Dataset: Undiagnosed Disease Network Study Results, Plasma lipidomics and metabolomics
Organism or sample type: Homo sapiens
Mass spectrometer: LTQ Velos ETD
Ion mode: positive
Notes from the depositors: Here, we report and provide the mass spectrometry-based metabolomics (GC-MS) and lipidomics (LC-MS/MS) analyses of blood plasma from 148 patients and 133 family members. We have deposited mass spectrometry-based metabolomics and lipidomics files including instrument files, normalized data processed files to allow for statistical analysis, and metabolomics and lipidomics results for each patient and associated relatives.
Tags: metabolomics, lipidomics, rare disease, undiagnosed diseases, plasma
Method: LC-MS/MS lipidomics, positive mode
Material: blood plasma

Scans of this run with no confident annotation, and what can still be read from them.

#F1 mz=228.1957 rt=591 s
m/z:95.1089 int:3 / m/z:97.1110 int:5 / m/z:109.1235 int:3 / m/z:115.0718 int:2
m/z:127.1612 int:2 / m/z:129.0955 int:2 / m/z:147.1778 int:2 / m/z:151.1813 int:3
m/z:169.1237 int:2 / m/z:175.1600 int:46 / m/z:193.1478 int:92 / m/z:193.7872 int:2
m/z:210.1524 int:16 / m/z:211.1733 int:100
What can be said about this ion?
Ion formula probably C13H26NO2+. Much of the strong signal is not assigned to this ion.

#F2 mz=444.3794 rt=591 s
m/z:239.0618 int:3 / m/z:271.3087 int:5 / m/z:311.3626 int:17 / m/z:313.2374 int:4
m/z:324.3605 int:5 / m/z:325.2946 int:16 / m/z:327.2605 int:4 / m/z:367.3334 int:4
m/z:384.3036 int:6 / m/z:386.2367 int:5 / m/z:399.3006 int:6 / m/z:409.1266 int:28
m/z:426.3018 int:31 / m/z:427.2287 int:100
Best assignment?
Ion formula probably C24H50N3O4+. This scan alone may not settle the call. Much of the strong signal is not assigned to this ion.

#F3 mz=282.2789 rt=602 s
m/z:95.0853 int:7 id:C7H11+ / m/z:97.1009 int:11 id:C7H13+ / m/z:109.1011 int:6 id:C8H13+ / m/z:111.1167 int:9 id:C8H15+
m/z:114.0912 int:10 id:C6H12NO+ / m/z:121.1012 int:6 id:C9H13+ / m/z:128.1070 int:8 id:C7H14NO+ / m/z:135.1169 int:10 id:C10H15+
m/z:142.1227 int:6 id:C8H16NO+ / m/z:149.1325 int:9 id:C11H17+ / m/z:163.1481 int:6 / m/z:247.2422 int:31 id:C18H31+ (H2O + NH3 lost)
m/z:265.2526 int:28 id:C18H33O+ (NH3 lost) / m/z:282.2792 int:100 id:precursor
Best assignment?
A weak lead: FA 18:1 amide, C18H35NO, [M+H]+. (p = 0.50)

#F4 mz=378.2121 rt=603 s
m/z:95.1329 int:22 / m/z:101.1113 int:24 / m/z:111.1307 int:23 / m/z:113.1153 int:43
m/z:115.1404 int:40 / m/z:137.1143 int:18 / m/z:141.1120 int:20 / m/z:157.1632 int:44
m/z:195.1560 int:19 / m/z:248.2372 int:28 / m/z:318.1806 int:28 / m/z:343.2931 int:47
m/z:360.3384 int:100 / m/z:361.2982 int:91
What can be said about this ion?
Ion formula probably C17H32NO8+. This scan alone may not settle the call. Much of the strong signal is not assigned to this ion.

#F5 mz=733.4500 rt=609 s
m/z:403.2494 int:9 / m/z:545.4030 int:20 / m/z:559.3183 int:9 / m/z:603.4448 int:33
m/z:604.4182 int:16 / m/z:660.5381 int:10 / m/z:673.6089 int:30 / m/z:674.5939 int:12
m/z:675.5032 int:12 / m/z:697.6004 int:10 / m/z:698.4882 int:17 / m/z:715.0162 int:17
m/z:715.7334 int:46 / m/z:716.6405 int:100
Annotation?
Ion formula probably C41H65O11+. Much of the strong signal is not assigned to this ion.

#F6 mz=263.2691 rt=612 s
m/z:104.9922 int:13 / m/z:109.0647 int:2 / m/z:109.1009 int:2 / m/z:121.1009 int:2
m/z:123.0803 int:2 / m/z:132.1384 int:100 id:C7H18NO+ / m/z:137.0959 int:2 / m/z:203.1067 int:3
m/z:205.1220 int:2 / m/z:217.1588 int:3 / m/z:245.1175 int:3 / m/z:245.1539 int:6
m/z:245.1901 int:2 / m/z:245.2263 int:3
What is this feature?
Ion formula probably C14H35N2O2+. (p = 0.74)

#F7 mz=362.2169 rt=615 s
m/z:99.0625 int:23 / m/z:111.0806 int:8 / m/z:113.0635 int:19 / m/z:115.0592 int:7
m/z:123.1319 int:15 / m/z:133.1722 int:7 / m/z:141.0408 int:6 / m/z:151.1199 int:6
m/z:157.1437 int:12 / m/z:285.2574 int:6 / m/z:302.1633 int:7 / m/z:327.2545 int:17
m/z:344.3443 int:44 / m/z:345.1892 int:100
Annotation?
Ion formula C17H32NO7+; adduct and structure open. This scan alone may not settle the call. Much of the strong signal is not assigned to this ion.

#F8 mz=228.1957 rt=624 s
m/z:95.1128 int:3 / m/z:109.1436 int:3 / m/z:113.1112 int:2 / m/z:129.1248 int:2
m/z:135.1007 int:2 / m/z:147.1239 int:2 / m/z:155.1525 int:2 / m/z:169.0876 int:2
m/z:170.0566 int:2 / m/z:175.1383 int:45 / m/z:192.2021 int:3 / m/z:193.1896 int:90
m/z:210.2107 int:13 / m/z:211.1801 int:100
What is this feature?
Ion formula probably C13H26NO2+. Much of the strong signal is not assigned to this ion.
